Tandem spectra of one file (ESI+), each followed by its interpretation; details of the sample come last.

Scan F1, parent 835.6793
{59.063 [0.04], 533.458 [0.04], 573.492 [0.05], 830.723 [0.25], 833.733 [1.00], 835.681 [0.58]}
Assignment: The ion is C52H92NaO6+. Another ion of the same compound would help confirm this. Much of the strong signal is not assigned to this ion. Eluted at 589 s.

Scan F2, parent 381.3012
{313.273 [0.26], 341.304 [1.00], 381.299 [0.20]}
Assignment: Formula candidates: C23H41O4+ (score 0.88, explains 89%). Eluted at 504 s.

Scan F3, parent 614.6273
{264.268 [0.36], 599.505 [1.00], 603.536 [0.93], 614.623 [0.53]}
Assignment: Reads as inorganic or metal-containing ion. (p = 0.65). Eluted at 534 s.

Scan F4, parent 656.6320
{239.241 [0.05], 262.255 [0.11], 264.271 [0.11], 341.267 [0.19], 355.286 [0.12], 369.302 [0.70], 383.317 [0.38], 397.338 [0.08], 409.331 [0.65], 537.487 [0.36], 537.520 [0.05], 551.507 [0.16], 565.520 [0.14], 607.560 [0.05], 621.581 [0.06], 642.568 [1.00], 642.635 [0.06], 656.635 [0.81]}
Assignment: Ion formula probably C44H82NO2+. A better scan would help confirm this. Much of the strong signal is not assigned to this ion. Eluted at 514 s.

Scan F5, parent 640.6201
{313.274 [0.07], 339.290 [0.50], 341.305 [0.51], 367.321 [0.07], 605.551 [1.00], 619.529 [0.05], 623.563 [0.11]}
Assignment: The ion is C40H82NO4+. Eluted at 505 s.

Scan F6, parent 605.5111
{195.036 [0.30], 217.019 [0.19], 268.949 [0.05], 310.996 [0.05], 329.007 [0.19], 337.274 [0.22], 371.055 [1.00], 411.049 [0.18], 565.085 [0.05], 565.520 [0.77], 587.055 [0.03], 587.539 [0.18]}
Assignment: Ion formula probably C36H70NaO5+. Another ion of the same compound would help confirm this. Eluted at 486 s.

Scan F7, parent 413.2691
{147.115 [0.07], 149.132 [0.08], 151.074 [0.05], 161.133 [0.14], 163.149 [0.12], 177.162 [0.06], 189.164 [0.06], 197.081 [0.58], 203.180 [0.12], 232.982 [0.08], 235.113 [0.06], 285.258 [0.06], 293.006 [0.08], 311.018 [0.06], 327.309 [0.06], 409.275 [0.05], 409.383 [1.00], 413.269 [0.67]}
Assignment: Ion formula probably C26H37O4+. Eluted at 566 s.

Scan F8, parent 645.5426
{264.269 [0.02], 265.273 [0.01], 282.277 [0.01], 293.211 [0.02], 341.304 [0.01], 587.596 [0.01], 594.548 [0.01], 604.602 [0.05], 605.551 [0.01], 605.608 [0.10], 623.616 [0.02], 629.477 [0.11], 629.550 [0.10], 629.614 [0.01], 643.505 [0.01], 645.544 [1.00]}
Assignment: Reads as inorganic or metal-containing ion. (p = 0.65). Eluted at 507 s.

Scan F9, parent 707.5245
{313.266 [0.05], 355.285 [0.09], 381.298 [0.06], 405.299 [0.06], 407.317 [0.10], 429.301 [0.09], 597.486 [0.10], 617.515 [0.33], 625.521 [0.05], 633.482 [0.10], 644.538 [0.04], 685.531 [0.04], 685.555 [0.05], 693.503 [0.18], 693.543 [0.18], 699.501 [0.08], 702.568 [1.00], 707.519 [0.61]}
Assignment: Ion formula probably C43H72NaO6+. Another ion of the same compound would help confirm this. Eluted at 477 s.

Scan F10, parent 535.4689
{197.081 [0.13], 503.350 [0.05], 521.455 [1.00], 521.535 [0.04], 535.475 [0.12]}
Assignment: Formula candidates: C29H63N2O6+ (score 0.09, explains 61%). Eluted at 594 s.

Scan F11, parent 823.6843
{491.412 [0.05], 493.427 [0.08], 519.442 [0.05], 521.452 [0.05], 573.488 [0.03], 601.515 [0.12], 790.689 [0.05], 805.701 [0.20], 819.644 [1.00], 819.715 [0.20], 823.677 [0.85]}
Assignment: The ion is C53H91O6+. Another ion of the same compound would help confirm this. Much of the strong signal is not assigned to this ion. Eluted at 574 s.

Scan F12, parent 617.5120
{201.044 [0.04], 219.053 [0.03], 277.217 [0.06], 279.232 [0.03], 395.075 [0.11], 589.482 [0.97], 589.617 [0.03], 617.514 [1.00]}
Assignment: Losses from the precursor: C2H4 to 589.482. Formula candidates: C34H69N2O7+ (score 0.29, explains 60%). Eluted at 561 s.

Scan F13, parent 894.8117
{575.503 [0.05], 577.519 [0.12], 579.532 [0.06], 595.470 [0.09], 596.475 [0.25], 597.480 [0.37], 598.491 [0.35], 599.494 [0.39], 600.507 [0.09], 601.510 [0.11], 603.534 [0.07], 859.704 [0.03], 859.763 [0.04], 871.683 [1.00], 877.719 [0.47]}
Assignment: The ion is C55H108NO7+. A better scan would help confirm this. Eluted at 577 s.

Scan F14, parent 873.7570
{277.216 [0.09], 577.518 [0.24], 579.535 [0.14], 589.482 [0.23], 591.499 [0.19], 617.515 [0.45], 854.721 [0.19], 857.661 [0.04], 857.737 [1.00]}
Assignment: The ion is C55H101O7+. Another ion of the same compound would help confirm this. (p = 0.91). Eluted at 580 s.
Peak formulas, by exact mass: 277.216: C18H29O2+ | 577.518: C37H69O4+ | 579.535: C37H71O4+ | 589.482: C37H65O5+ | 591.499: C37H67O5+ | 617.515: C39H69O5+

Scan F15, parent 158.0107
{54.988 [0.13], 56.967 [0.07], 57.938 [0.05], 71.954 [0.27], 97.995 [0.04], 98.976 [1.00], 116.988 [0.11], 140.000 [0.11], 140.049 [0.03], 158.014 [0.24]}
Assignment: Reads as inorganic or metal-containing ion. (p = 0.80). Eluted at 519 s.

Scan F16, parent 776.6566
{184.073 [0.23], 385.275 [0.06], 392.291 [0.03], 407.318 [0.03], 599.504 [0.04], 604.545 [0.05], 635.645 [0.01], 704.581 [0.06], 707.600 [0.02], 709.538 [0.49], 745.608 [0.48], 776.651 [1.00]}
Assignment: Ion formula probably C44H91NO7P+. (p = 0.70). Eluted at 495 s.
Peak formulas, by exact mass: 184.073: C5H15NO4P+ | 385.275: C25H37O3+ | 392.291: C20H43NO4P+ | 407.318: C25H43O4+ | 604.545: C35H75NO4P+ | 745.608: C43H86O7P+ | 776.651: C44H91NO7P+ (precursor)

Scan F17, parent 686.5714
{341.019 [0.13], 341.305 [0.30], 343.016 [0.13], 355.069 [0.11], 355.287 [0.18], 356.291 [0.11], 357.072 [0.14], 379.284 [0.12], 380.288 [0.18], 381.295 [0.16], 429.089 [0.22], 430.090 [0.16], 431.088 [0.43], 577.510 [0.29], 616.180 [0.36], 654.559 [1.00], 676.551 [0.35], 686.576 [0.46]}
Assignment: Ion formula probably C43H76NO5+. Eluted at 480 s.

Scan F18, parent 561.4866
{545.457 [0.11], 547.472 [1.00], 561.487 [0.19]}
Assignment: Ion formula probably C36H65O4+. (p = 0.64). Eluted at 596 s.
Peak formulas, by exact mass: 545.457: C35H61O4+ | 547.472: C35H63O4+ | 561.487: C36H65O4+ (precursor)

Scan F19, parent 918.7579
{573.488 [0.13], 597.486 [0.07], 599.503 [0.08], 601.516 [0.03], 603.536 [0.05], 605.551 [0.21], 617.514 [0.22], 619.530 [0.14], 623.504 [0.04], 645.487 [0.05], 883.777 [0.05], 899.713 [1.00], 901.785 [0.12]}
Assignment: The ion is C59H100NO6+. Eluted at 595 s.

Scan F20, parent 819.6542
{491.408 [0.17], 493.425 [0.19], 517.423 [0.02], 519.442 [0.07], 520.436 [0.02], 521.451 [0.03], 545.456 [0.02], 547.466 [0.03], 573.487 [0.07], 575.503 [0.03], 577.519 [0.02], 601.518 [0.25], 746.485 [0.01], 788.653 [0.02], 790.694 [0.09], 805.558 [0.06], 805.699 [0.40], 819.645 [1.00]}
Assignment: Ion formula probably C51H88NaO6+. Another ion of the same compound would help confirm this. (p = 0.55). Eluted at 574 s.

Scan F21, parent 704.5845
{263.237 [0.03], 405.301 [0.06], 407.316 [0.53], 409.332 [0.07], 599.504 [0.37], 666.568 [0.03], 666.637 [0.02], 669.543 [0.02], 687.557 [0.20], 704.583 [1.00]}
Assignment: Likely formula C43H74O6 ([M+NH4]+, ion C43H78NO6+). (p = 0.98). Eluted at 494 s.
Peak formulas, by exact mass: 263.237: C18H31O+ | 405.301: C25H41O4+ | 407.316: C25H43O4+ | 409.332: C25H45O4+ | 599.504: C39H67O4+ | 666.568: C40H76NO6+ | 687.557: C43H75O6+ | 704.583: C43H78NO6+ (precursor)

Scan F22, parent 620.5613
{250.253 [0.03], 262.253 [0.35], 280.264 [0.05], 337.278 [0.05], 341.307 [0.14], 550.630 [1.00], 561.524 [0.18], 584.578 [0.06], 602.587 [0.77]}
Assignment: Ion formula probably C39H74NO4+. Much of the strong signal is not assigned to this ion. Eluted at 484 s.

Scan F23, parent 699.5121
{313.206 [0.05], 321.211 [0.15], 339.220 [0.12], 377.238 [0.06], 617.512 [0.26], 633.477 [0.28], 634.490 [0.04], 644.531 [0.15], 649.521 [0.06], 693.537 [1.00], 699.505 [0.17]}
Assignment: Reads as inorganic or metal-containing ion. (p = 0.80). Eluted at 477 s.

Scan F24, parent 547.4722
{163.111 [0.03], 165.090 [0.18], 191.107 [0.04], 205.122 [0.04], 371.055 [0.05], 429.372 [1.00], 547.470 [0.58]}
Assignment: Formula candidates: C35H63O4+ (score 0.81, explains 65%). Under C35H63O4+: main product ions: 429.372 C29H49O2+, 205.122 C13H17O2+, 165.090 C10H13O2+. Eluted at 584 s.

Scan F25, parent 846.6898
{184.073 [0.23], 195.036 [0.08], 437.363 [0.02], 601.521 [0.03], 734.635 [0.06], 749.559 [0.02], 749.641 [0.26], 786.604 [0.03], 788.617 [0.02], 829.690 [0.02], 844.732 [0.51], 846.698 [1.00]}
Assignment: Ion formula probably C48H95NO8P+. The selected precursor is its M+2 isotope peak. (p = 0.54). Eluted at 535 s.

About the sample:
Organism: Rattus norvegicus
Preparation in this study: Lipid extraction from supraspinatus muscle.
Run details: material: supraspinatus muscle; setting: right shoulder; time: 30 days after surgery; health: rotator cuff tear
Project: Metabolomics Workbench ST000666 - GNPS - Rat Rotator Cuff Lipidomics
